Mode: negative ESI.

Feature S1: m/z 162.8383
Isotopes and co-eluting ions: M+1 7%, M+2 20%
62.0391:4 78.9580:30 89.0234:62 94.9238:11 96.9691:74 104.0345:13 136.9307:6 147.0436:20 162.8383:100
No formula scored well. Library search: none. tR 75 s. CE 40.

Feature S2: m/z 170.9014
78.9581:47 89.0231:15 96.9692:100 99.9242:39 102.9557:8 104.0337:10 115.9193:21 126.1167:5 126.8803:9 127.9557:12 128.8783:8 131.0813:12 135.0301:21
Likely inorganic or metal-containing ion. (p = 0.80). tR 73 s. CE 40.

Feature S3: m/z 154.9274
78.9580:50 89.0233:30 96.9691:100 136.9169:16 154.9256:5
Likely inorganic or metal-containing ion. (p = 0.80). tR 73 s. CE 40.

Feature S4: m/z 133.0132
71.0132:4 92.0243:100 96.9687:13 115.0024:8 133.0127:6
No formula scored well. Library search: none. The spectrum may be mixed. tR 75 s. CE 40.

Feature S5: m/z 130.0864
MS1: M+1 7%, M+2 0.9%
70.0288:3[C3H4NO- (loss of C3H8O)] 71.0134:2[C3H3O2- (loss of C3H9N)] 88.0393:22[C3H6NO2- (loss of C3H6)] 113.0340:5 114.0184:10 115.0024:8 130.0864:100[precursor]
C6H12NO2-; most likely C6H13NO2 as [M-H]-. No structure assigned. (p = 0.78). tR 75 s. CE 40.

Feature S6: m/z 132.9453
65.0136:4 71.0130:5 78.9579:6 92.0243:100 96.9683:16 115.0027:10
Losses from the precursor: HCl to 96.9683. No formula scored well. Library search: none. tR 73 s. CE 40.

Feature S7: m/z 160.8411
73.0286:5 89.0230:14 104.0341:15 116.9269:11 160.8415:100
Likely inorganic or metal-containing ion. A better scan would help confirm this. (p = 0.78). tR 76 s. CE 40.

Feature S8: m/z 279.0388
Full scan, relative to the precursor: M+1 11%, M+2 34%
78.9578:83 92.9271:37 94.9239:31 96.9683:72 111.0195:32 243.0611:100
Likely inorganic or metal-containing ion. (p = 0.80). tR 73 s. CE 40.

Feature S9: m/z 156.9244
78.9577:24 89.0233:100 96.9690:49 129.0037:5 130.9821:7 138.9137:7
Likely inorganic or metal-containing ion. (p = 0.80) The spectrum may be mixed. tR 74 s. CE 40.

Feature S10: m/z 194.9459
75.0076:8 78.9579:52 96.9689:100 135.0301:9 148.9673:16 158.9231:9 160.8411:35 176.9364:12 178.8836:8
Likely inorganic or metal-containing ion. (p = 0.80). tR 75 s. CE 40.

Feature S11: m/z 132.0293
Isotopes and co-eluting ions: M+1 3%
71.0126:42[C3H3O2- (loss of CH3NO2)] 78.9580:23 88.0392:99[C3H6NO2- (loss of CO2)] 96.9684:100 115.0024:100[C4H3O4- (loss of NH3)] 132.0290:56[precursor]
Tentatively Aspartic acid, NC(CC(=O)O)C(=O)O (C4H7NO4, [M-H]-). Likely class: Carboxylic acids and derivatives. (p = 0.66). tR 75 s. CE 40.
Candidates for C4H7NO4 [M-H]-, with the chance of each: Aspartic acid, NC(CC(=O)O)C(=O)O (0.66); other (0.34)

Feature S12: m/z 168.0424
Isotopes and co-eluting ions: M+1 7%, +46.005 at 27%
78.9580:100[O3P- (loss of C4H11NO)] 152.0764:4 168.0396:4
C4H11NO4P-; most likely C4H12NO4P as [M-H]-. No structure assigned. Likely class: Organic phosphoric acids and derivatives. (p = 0.72). tR 74 s. CE 40.
Candidates for C4H12NO4P [M-H]-, with the chance of each: Demanyl phosphate, CN(C)CCOP(=O)(O)O (0.21); (2-amino-2-methylpropyl) dihydrogen phosphate, CC(C)(N)COP(=O)(O)O (0.04); other (0.75)

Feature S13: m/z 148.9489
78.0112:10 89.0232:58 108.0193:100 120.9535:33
Likely inorganic or metal-containing ion. (p = 0.80) The spectrum may be mixed. tR 74 s. CE 40.

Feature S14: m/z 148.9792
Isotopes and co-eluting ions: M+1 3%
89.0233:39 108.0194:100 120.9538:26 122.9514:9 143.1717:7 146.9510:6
No formula scored well. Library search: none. tR 75 s. CE 40.

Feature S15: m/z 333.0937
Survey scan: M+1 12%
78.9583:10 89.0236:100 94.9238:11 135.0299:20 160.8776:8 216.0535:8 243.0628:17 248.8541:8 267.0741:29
No formula scored well. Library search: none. tR 74 s. CE 40.

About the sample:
Organism: Homo sapiens
MS platform: Thermo Orbitrap Exploris 120
Study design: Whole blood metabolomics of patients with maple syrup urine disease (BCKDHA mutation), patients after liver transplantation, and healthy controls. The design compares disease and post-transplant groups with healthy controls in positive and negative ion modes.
Material: whole blood
Method: negative ion mode, C18
Sample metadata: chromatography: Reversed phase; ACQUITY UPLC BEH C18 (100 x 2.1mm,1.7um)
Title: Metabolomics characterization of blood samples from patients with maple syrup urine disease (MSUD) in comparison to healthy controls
